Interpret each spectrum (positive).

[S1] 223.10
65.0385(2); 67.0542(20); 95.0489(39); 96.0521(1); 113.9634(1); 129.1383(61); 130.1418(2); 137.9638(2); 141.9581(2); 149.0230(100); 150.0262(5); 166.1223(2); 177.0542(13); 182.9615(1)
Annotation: Fragments with one fitting formula: 67.0542 C5H7+. tR 292 s.

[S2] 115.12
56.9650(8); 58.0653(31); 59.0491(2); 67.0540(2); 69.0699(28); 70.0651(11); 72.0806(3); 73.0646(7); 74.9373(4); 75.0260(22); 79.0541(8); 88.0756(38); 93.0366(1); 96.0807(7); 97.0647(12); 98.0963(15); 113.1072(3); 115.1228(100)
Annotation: Possibly a dimer of the ion at 58.0653. tR 301 s.

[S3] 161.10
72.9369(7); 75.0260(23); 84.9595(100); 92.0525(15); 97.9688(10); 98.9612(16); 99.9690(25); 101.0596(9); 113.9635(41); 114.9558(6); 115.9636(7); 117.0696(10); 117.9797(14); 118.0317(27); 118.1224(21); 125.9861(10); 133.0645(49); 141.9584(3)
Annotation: Unassigned. tR 313 s.

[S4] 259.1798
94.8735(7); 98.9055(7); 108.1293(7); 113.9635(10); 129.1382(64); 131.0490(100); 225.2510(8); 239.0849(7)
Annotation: No annotation. tR 325 s.

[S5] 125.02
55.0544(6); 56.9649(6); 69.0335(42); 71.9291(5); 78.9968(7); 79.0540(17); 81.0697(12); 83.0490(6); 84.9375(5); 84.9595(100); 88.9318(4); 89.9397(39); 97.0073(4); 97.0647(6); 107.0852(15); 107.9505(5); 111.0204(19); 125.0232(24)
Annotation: Not annotated. tR 309 s.

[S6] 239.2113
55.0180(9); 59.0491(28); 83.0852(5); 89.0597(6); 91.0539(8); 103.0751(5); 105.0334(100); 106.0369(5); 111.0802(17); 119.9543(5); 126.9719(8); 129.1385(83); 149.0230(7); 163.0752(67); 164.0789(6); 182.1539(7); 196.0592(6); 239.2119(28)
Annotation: Fragments with one fitting formula: 129.1385 C7H17N2+, 83.0852 C6H11+, 59.0491 C3H7O+, 55.0180 C3H3O+. tR 315 s.

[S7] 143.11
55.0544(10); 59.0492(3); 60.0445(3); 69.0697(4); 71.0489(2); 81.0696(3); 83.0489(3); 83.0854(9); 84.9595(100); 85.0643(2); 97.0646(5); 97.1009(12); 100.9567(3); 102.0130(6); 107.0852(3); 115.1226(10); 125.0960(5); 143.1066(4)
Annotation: No confident match or formula. tR 306 s.

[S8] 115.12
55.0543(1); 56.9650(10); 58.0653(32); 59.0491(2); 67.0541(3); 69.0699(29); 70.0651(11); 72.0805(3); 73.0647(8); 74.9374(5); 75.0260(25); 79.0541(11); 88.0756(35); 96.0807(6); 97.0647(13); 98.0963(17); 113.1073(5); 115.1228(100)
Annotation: Possibly a dimer of the ion at 58.0653. tR 324 s.

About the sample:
Listed for the study as a whole: Bacteria, Fungi
Instrument: Q Exactive Plus
Material: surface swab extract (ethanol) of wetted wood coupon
Method: reverse phase LC-MS/MS, Q Exactive Plus
Extract: ethanol swab extract
Study: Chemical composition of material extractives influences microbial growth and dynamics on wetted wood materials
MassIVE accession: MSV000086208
